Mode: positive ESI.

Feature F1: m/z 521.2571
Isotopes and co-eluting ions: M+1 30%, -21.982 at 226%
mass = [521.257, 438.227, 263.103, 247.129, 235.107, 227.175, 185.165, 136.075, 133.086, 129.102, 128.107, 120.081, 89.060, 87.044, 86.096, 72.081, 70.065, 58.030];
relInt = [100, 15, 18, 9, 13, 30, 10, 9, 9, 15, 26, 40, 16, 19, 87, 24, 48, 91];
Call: Low-mass fragments fit 136.075 C8H10NO+, 133.086 C6H13O3+, 129.102 C6H13N2O+, 128.107 C7H14NO+, 120.081 C8H10N+, 89.060 C4H9O2+, 87.044 C4H7O2+, 86.096 C5H12N+, 72.081 C4H10N+, 70.065 C4H8N+. Possible markers: 120.081 (phenylalanine immonium), 89.060 (polyethylene glycol unit), 86.096 (leucine or isoleucine immonium). No confident formula. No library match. Retention time: 3.5 min. Energy setting: 30.

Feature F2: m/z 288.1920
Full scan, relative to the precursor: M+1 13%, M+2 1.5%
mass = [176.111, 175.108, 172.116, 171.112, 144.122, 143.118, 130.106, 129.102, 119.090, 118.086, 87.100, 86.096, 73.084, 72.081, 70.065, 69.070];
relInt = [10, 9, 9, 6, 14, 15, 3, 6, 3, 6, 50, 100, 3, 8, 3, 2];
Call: Tentatively Ile-Gly-Val, CCC(C)C(N)C(=O)NCC(=O)NC(C(=O)O)C(C)C or a related isomer (C13H25N3O4, [M+H]+). Class: Polypeptides. Estimated probability 0.53. Retention time: 3.3 min. Energy setting: 30.
Candidates for C13H25N3O4 [M+H]+, with the chance of each: Ile-Gly-Val, CCC(C)C(N)C(=O)NCC(=O)NC(C(=O)O)C(C)C, p=53%; Leu-Gly-Val, CC(C)CC(N)C(=O)NCC(=O)NC(C(=O)O)C(C)C, p=6%; none of these, p=41%
Annotated peaks: 72.081 C4H10N+; 86.096 C5H12N+; 118.086 C5H12NO2+; 129.102 C6H13N2O+; 143.118 C7H15N2O+; 171.112 C8H15N2O2+; 175.108 C7H15N2O3+

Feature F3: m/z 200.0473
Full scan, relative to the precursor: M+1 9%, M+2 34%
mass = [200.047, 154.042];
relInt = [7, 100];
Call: Likely Fenclonine, NC(Cc1ccc(Cl)cc1)C(=O)O (C9H10ClNO2, [M+H]+). Class: Carboxylic acids and derivatives. Estimated probability 0.85. Retention time: 3.3 min. Energy setting: 30.
Candidates for C9H10ClNO2 [M+H]+, with the chance of each: Fenclonine, NC(Cc1ccc(Cl)cc1)C(=O)O, p=85%; none of these, p=15%
Annotated peaks: 154.042 C8H9ClN+ (loss of CH2O2); 200.047 precursor

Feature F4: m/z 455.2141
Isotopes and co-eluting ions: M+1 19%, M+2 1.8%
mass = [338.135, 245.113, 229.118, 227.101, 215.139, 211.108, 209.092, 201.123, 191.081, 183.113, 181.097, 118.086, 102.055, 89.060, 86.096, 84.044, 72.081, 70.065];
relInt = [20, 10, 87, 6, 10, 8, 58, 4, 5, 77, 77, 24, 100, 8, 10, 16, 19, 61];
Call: C20H31N4O8+; most likely C20H30N4O8 as [M+H]+. No structure assigned. Class: Polypeptides. Estimated probability 0.87. Retention time: 3.4 min. Energy setting: 30.
Candidates for C20H32N4O9 [M+H-H2O]+, with the chance of each: CC(C)C(NC(=O)C(CCC(=O)O)NC(=O)C1CCCN1C(=O)C(N)CCC(=O)O)C(=O)O (in silico), p=10%; none of these, p=90%
Annotated peaks: 70.065 C4H8N+; 72.081 C4H10N+; 84.044 C4H6NO+; 86.096 C5H12N+; 89.060 C4H9O2+; 102.055 C4H8NO2+; 118.086 C5H12NO2+; 181.097 C9H13N2O2+; 183.113 C9H15N2O2+; 191.081 C10H11N2O2+; 209.092 C10H13N2O3+; 211.108 C10H15N2O3+; 215.139 C10H19N2O3+; 229.118 C10H17N2O4+; 245.113 C10H17N2O5+; 338.135 C15H20N3O6+

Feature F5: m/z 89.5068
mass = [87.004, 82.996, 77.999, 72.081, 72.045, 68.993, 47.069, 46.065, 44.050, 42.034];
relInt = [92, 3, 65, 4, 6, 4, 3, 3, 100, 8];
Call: No confident formula. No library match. Retention time: 3.2 min. Energy setting: 30.

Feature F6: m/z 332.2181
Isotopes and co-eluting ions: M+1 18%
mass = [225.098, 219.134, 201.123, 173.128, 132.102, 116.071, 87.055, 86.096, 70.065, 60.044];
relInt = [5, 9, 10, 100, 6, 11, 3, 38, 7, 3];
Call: Tentatively Ser-Ile-Leu, CCC(C)C(NC(=O)C(N)CO)C(=O)NC(CC(C)C)C(=O)O or a related isomer (C15H29N3O5, [M+H]+). Class: Carboxylic acids and derivatives. Estimated probability 0.51. Retention time: 3.5 min. Energy setting: 30.
Candidates for C15H29N3O5 [M+H]+, with the chance of each: Ser-Ile-Ile, CCC(C)C(NC(=O)C(NC(=O)C(N)CO)C(C)CC)C(=O)O, p=16%; Ser-Ile-Leu, CCC(C)C(NC(=O)C(N)CO)C(=O)NC(CC(C)C)C(=O)O, p=10%; Ser-Leu-Leu, CC(C)CC(NC(=O)C(CC(C)C)NC(=O)C(N)CO)C(=O)O, p=4%; Ser-Leu-Ile, CCC(C)C(NC(=O)C(CC(C)C)NC(=O)C(N)CO)C(=O)O, p=4%; none of these, p=66%
Annotated peaks: 70.065 C4H8N+; 86.096 C5H12N+; 116.071 C5H10NO2+; 132.102 C6H14NO2+; 173.128 C8H17N2O2+; 201.123 C9H17N2O3+; 219.134 C9H19N2O4+

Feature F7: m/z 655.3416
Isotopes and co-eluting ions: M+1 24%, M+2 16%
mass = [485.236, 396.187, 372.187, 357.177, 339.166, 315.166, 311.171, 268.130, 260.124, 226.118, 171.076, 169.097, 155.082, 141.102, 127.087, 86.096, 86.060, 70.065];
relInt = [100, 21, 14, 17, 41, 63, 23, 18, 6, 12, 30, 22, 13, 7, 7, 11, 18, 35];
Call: C28H47N8O10+; most likely C28H46N8O10 as [M+H]+. No structure assigned. Estimated probability 0.79. Retention time: 3.3 min. Energy setting: 30.
Annotated peaks: 70.065 C4H8N+; 86.060 C4H8NO+; 86.096 C5H12N+; 127.087 C6H11N2O+; 141.102 C7H13N2O+; 155.082 C7H11N2O2+; 169.097 C8H13N2O2+; 171.076 C7H11N2O3+; 226.118 C10H16N3O3+; 260.124 C10H18N3O5+; 311.171 C14H23N4O4+; 315.166 C13H23N4O5+; 339.166 C15H23N4O5+; 485.236 C20H33N6O8+

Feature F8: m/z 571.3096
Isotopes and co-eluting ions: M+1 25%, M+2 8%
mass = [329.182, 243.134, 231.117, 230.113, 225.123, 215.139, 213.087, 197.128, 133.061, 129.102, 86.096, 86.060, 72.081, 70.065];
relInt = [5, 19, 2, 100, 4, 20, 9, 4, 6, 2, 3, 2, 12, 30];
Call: Low-mass fragments fit 72.081 C4H10N+, 70.065 C4H8N+. Possible markers: 70.065 (proline immonium). No confident formula. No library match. Retention time: 3.2 min. Energy setting: 30.

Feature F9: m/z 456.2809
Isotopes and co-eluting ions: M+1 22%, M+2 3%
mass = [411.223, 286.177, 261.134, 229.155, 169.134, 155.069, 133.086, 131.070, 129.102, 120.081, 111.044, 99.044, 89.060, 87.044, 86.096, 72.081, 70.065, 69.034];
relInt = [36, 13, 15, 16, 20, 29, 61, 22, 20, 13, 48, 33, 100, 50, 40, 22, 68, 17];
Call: Tentative composition C20H42NO10+. This ion alone may not settle the call. Estimated probability 0.75. Retention time: 3.4 min. Energy setting: 30.
Annotated peaks: 69.034 C4H5O+; 70.065 C4H8N+; 72.081 C4H10N+; 86.096 C5H12N+; 87.044 C4H7O2+; 89.060 C4H9O2+; 99.044 C5H7O2+; 111.044 C6H7O2+; 120.081 C8H10N+; 131.070 C6H11O3+; 133.086 C6H13O3+; 411.223 C18H35O10+ (loss of C2H7N)

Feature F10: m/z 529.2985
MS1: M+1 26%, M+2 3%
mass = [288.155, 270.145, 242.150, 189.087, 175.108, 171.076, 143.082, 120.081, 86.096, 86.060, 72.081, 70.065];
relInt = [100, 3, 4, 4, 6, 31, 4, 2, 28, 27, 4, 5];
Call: Tentative composition C23H41N6O8+. Estimated probability 0.73. Retention time: 3.4 min. Energy setting: 30.
Annotated peaks: 70.065 C4H8N+; 86.060 C4H8NO+; 86.096 C5H12N+; 143.082 C6H11N2O2+; 171.076 C7H11N2O3+; 175.108 C7H15N2O3+; 189.087 C7H13N2O4+; 288.155 C12H22N3O5+

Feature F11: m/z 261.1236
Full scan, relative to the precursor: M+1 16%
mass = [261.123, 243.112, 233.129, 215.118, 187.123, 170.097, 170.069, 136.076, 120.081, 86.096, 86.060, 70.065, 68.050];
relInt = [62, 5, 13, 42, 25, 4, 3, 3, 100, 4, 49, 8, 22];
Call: Likely cyclo(-L-Phe-D-6-Hyp), O=C1C(Cc2ccccc2)N=C(O)C2(O)CCCN12 or a close isomer (C14H16N2O3, [M+H]+). Class: Carboxylic acids and derivatives. Estimated probability 0.74. Retention time: 3.5 min. Energy setting: 30.
Candidates for C14H16N2O3 [M+H]+, with the chance of each: cyclo(Phe-4-Hyp), O=C1C(Cc2ccccc2)N=C(O)C2CC(O)CN12, p=30%; cyclo(-L-Phe-D-6-Hyp), O=C1C(Cc2ccccc2)N=C(O)C2(O)CCCN12, p=22%; O=C1NC(Cc2ccccc2)C(=O)N2CCC(O)C12, p=8%; 3S-hydroxylcyclo(S-Pro-S-Phe), O=C1NC(Cc2ccccc2)C(=O)N2C(O)CCC12, p=6%; none of these, p=34%
Annotated peaks: 68.050 C4H6N+; 70.065 C4H8N+; 86.060 C4H8NO+; 120.081 C8H10N+; 170.097 C12H12N+ (loss of C2H5NO3); 187.123 C12H15N2+ (loss of C2H2O3); 215.118 C13H15N2O+ (loss of CH2O2); 233.129 C13H17N2O2+ (loss of CO); 243.112 C14H15N2O2+ (loss of H2O); 261.123 precursor

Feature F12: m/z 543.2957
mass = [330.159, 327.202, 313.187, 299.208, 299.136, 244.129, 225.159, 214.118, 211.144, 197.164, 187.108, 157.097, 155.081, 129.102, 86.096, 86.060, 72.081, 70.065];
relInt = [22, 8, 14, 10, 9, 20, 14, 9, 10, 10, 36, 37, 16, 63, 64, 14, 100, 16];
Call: Low-mass fragments fit 157.097 C7H13N2O2+, 155.081 C7H11N2O2+, 129.102 C6H13N2O+, 86.096 C5H12N+, 86.060 C4H8NO+, 72.081 C4H10N+, 70.065 C4H8N+. Possible markers: 86.096 (leucine or isoleucine immonium), 70.065 (proline immonium). Ranked ion formulas (unconfirmed): C24H43N6O6S+ 0.17. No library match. The spectrum may be mixed. Retention time: 3.2 min. Energy setting: 30.

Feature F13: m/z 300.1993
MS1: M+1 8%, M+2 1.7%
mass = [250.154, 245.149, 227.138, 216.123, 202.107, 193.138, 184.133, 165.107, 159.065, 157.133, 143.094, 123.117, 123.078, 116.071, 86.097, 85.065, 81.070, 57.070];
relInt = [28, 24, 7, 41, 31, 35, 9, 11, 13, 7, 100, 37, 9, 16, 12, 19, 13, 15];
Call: Reads as multiply charged ion. This ion alone may not settle the call. Estimated probability 0.90. Retention time: 3.4 min. Energy setting: 30.

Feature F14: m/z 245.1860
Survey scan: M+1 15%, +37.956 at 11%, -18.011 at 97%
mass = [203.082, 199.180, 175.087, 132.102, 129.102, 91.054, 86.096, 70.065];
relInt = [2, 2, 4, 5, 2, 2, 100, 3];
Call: Tentatively H-Leu-Ile-OH, CCC(C)C(NC(=O)C(N)CC(C)C)C(=O)O or a related isomer (C12H24N2O3, [M+H]+). Class: Carboxylic acids and derivatives. Estimated probability 0.52. Retention time: 3.4 min. Energy setting: 30.
Candidates for C12H24N2O3 [M+H]+, with the chance of each: Isoleucylisoleucine, CCC(C)C(N)C(=O)NC(C(=O)O)C(C)CC, p=6%; Leucylleucine, CC(C)CC(N)C(=O)NC(CC(C)C)C(=O)O, p=5%; H-Leu-Ile-OH, CCC(C)C(NC(=O)C(N)CC(C)C)C(=O)O, p=5%; H-Ile-Leu-OH, CCC(C)C(N)C(=O)NC(CC(C)C)C(=O)O, p=4%; none of these, p=80%
Annotated peaks: 86.096 C5H12N+; 132.102 C6H14NO2+

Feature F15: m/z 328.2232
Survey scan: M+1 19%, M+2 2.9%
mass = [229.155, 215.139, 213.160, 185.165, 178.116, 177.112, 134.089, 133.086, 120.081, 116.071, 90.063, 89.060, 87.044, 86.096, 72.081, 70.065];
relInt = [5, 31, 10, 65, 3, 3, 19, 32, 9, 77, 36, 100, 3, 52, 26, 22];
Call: Tentatively Leu-Val-Pro, CC(C)CC(N)C(=O)NC(C(=O)N1CCCC1C(=O)O)C(C)C or a related isomer (C16H29N3O4, [M+H]+). Class: Carboxylic acids and derivatives. Estimated probability 0.51. Retention time: 3.4 min. Energy setting: 30.
Candidates for C16H29N3O4 [M+H]+, with the chance of each: Leu-Val-Pro, CC(C)CC(N)C(=O)NC(C(=O)N1CCCC1C(=O)O)C(C)C, p=9%; Ile-Val-Pro, CCC(C)C(N)C(=O)NC(C(=O)N1CCCC1C(=O)O)C(C)C, p=5%; none of these, p=86%
Annotated peaks: 70.065 C4H8N+; 72.081 C4H10N+; 86.096 C5H12N+; 116.071 C5H10NO2+; 120.081 C8H10N+; 185.165 C10H21N2O+; 213.160 C11H21N2O2+; 215.139 C10H19N2O3+; 229.155 C11H21N2O3+ (loss of C5H9NO)

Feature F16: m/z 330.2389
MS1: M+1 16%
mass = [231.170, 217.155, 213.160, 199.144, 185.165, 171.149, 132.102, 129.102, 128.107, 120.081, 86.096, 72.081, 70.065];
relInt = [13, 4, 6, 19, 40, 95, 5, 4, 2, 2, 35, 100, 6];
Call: C16H32N3O4+; most likely C16H31N3O4 as [M+H]+. No structure assigned. Estimated probability 0.98. Retention time: 3.5 min. Energy setting: 30.
Candidates for C16H31N3O4 [M+H]+, with the chance of each: Val-Val-Leu, CC(C)CC(NC(=O)C(NC(=O)C(N)C(C)C)C(C)C)C(=O)O, p=29%; Val-Val-Ile, CCC(C)C(NC(=O)C(NC(=O)C(N)C(C)C)C(C)C)C(=O)O, p=18%; none of these, p=53%
Annotated peaks: 70.065 C4H8N+; 72.081 C4H10N+; 86.096 C5H12N+; 129.102 C6H13N2O+; 132.102 C6H14NO2+; 171.149 C9H19N2O+; 185.165 C10H21N2O+; 199.144 C10H19N2O2+; 213.160 C11H21N2O2+; 217.155 C10H21N2O3+; 231.170 C11H23N2O3+ (loss of C5H9NO)

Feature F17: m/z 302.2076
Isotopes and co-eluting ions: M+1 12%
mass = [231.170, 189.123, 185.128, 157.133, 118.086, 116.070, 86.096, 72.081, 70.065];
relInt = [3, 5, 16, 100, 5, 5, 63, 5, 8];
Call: Tentatively Ala-Ile-Val, CCC(C)C(NC(=O)C(C)N)C(=O)NC(C(=O)O)C(C)C or a related isomer (C14H27N3O4, [M+H]+). Estimated probability 0.58. Retention time: 3.3 min. Energy setting: 30.
Candidates for C14H27N3O4 [M+H]+, with the chance of each: Ala-Ile-Val, CCC(C)C(NC(=O)C(C)N)C(=O)NC(C(=O)O)C(C)C, p=58%; Ala-Leu-Val, CC(C)CC(NC(=O)C(C)N)C(=O)NC(C(=O)O)C(C)C, p=6%; none of these, p=36%
Annotated peaks: 70.065 C4H8N+; 72.081 C4H10N+; 86.096 C5H12N+; 116.070 C5H10NO2+; 118.086 C5H12NO2+; 157.133 C8H17N2O+; 185.128 C9H17N2O2+; 189.123 C8H17N2O3+

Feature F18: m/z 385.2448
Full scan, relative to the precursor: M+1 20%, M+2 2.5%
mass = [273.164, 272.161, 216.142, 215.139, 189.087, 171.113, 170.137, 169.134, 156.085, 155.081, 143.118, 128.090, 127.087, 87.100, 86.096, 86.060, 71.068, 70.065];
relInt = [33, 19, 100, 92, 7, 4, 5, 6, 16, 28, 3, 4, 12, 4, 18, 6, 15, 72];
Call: C18H33N4O5+; most likely C18H32N4O5 as [M+H]+. No structure assigned. Class: Polypeptides. Estimated probability 1.00. Retention time: 3.4 min. Energy setting: 30.
Candidates for C18H32N4O5 [M+H]+, with the chance of each: CC(C)CC(N)C(=O)NCC(=O)N1CCCC1C(=O)NC(C(=O)O)C(C)C (in silico), p=6%; CCC(C)C(N)C(=O)NCC(=O)N1CCCC1C(=O)NC(C(=O)O)C(C)C (in silico), p=4%; none of these, p=90%
Annotated peaks: 70.065 C4H8N+; 86.060 C4H8NO+; 86.096 C5H12N+; 127.087 C6H11N2O+; 155.081 C7H11N2O2+; 169.134 C9H17N2O+; 171.113 C8H15N2O2+; 189.087 C7H13N2O4+; 215.139 C10H19N2O3+; 272.161 C12H22N3O4+

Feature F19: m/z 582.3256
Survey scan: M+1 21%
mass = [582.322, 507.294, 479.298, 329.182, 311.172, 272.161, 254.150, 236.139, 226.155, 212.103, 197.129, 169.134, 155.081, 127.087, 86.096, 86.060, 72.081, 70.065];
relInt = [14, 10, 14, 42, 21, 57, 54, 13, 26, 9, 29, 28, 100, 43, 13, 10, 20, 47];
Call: C26H44N7O8+; most likely C26H43N7O8 as [M+H]+. No structure assigned. This scan alone may not settle the call. Estimated probability 0.88. Retention time: 3.3 min. Energy setting: 30.
Candidates for C26H43N7O8 [M+H]+, with the chance of each: CC(C)C(NC(=O)C1CCCN1C(=O)CN)C(=O)NCC(=O)N1CCCC1C(=O)NC(C(=O)NCC(=O)O)C(C)C (in silico), p=15%; none of these, p=85%
Annotated peaks: 70.065 C4H8N+; 72.081 C4H10N+; 86.060 C4H8NO+; 86.096 C5H12N+; 127.087 C6H11N2O+; 155.081 C7H11N2O2+; 169.134 C9H17N2O+; 197.129 C10H17N2O2+; 212.103 C9H14N3O3+; 226.155 C11H20N3O2+; 236.139 C12H18N3O2+; 254.150 C12H20N3O3+; 272.161 C12H22N3O4+; 311.172 C14H23N4O4+; 329.182 C14H25N4O5+; 479.298 C23H39N6O5+; 582.322 precursor

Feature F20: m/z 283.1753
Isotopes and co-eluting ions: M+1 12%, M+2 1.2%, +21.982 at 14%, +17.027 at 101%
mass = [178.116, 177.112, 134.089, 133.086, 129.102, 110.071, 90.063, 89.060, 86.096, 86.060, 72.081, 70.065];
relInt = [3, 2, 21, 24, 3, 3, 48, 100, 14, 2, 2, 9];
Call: Low-mass fragments fit 133.086 C6H13O3+, 89.060 C4H9O2+, 86.096 C5H12N+, 70.065 C4H8N+. Possible markers: 133.086 (polyethylene glycol unit), 89.060 (polyethylene glycol unit). No confident formula. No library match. Retention time: 3.3 min. Energy setting: 30.

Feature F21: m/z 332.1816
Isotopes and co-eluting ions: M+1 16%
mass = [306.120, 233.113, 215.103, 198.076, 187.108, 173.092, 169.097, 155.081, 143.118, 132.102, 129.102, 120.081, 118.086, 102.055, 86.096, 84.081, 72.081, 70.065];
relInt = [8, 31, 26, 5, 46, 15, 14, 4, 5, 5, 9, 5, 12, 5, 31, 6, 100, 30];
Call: Tentatively Val-Asp-Val, CC(C)C(N)C(=O)NC(CC(=O)O)C(=O)NC(C(=O)O)C(C)C or a related isomer (C14H25N3O6, [M+H]+). Estimated probability 0.61. Retention time: 3.2 min. Energy setting: 30.
Candidates for C14H25N3O6 [M+H]+, with the chance of each: Val-Asp-Val, CC(C)C(N)C(=O)NC(CC(=O)O)C(=O)NC(C(=O)O)C(C)C, p=61%; none of these, p=39%
Annotated peaks: 70.065 C4H8N+; 72.081 C4H10N+; 84.081 C5H10N+; 86.096 C5H12N+; 102.055 C4H8NO2+; 118.086 C5H12NO2+; 120.081 C8H10N+; 129.102 C6H13N2O+; 132.102 C6H14NO2+; 143.118 C7H15N2O+; 155.081 C7H11N2O2+; 169.097 C8H13N2O2+; 173.092 C7H13N2O3+; 187.108 C8H15N2O3+; 198.076 C9H12NO4+; 215.103 C9H15N2O4+; 233.113 C9H17N2O5+ (loss of C5H9NO)

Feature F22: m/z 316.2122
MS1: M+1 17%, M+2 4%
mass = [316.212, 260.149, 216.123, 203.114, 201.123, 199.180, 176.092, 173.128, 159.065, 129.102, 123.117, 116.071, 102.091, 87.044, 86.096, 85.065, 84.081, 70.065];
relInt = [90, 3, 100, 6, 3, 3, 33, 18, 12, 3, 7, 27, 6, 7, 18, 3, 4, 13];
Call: [M+H]+ of C16H29NO5; best candidate, uncertain: COC(=O)CCC(=O)OCCN1C(C)(C)CC(O)CC1(C)C. Estimated probability 0.63. Retention time: 3.3 min. Energy setting: 30.
Candidates for C16H29NO5 [M+H]+, with the chance of each: COC(=O)CCC(=O)OCCN1C(C)(C)CC(O)CC1(C)C, p=63%; C=C(CC(=O)OC)OOCCN1C(C)(C)CC(O)CC1(C)C, p=7%; COC(=O)CCC(=O)OCCN1C(C)(C)CCC(O)C1(C)C, p=3%; none of these, p=27%
Annotated peaks: 70.065 C4H8N+; 86.096 C5H12N+; 87.044 C4H7O2+; 102.091 C5H12NO+; 116.071 C5H10NO2+; 123.117 C9H15+; 159.065 C7H11O4+; 176.092 C7H14NO4+; 216.123 C10H18NO4+; 316.212 precursor

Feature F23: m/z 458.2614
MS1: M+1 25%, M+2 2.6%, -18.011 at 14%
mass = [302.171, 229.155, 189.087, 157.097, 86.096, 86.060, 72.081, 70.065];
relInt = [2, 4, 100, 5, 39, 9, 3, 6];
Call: Tentative composition C20H36N5O7+. Estimated probability 0.76. Retention time: 3.2 min. Energy setting: 30.
Annotated peaks: 70.065 C4H8N+; 86.060 C4H8NO+; 86.096 C5H12N+; 157.097 C7H13N2O2+; 189.087 C7H13N2O4+; 229.155 C11H21N2O3+

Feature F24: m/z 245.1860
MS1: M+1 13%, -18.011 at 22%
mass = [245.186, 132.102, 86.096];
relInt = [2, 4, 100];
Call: Tentatively H-Leu-Ile-OH, CCC(C)C(NC(=O)C(N)CC(C)C)C(=O)O or a related isomer (C12H24N2O3, [M+H]+). Class: Carboxylic acids and derivatives. Estimated probability 0.52. Retention time: 3.5 min. Energy setting: 30.
Candidates for C12H24N2O3 [M+H]+, with the chance of each: Isoleucylisoleucine, CCC(C)C(N)C(=O)NC(C(=O)O)C(C)CC, p=6%; Leucylleucine, CC(C)CC(N)C(=O)NC(CC(C)C)C(=O)O, p=5%; H-Leu-Ile-OH, CCC(C)C(NC(=O)C(N)CC(C)C)C(=O)O, p=5%; H-Ile-Leu-OH, CCC(C)C(N)C(=O)NC(CC(C)C)C(=O)O, p=4%; none of these, p=80%
Annotated peaks: 86.096 C5H12N+; 132.102 C6H14NO2+; 245.186 precursor

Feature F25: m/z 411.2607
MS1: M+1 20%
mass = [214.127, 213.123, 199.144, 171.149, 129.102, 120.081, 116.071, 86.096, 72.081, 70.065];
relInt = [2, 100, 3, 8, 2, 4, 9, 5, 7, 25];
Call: Likely CC(C)C(N)C(=O)NC(C(=O)N1CCCC1C(=O)N1CCCC1C(=O)O)C(C)C or a close isomer (C20H34N4O5, [M+H]+). Class: Polypeptides. Estimated probability 0.76. Retention time: 3.2 min. Energy setting: 30.
Candidates for C20H34N4O5 [M+H]+, with the chance of each: CC(C)C(N)C(=O)NC(C(=O)N1CCCC1C(=O)N1CCCC1C(=O)O)C(C)C, p=76%; none of these, p=24%
Annotated peaks: 70.065 C4H8N+; 72.081 C4H10N+; 86.096 C5H12N+; 116.071 C5H10NO2+; 171.149 C9H19N2O+; 213.123 C10H17N2O3+

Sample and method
Organism: Lacticaseibacillus casei
Instrument: Thermo Orbitrap Exploris 120
Dose: 1.5 mM
Method: positive ion mode, reversed phase
Treatment: hydrogen peroxide oxidative stress
Medium: MRS
Time: 2 hours
Genotype: wild type
Material: bacterial cells
Title: Study on the metabolic pathways of evolutionary Lacticaseibacillus casei and wild-type Lacticaseibacillus casei under oxidative stress
Repository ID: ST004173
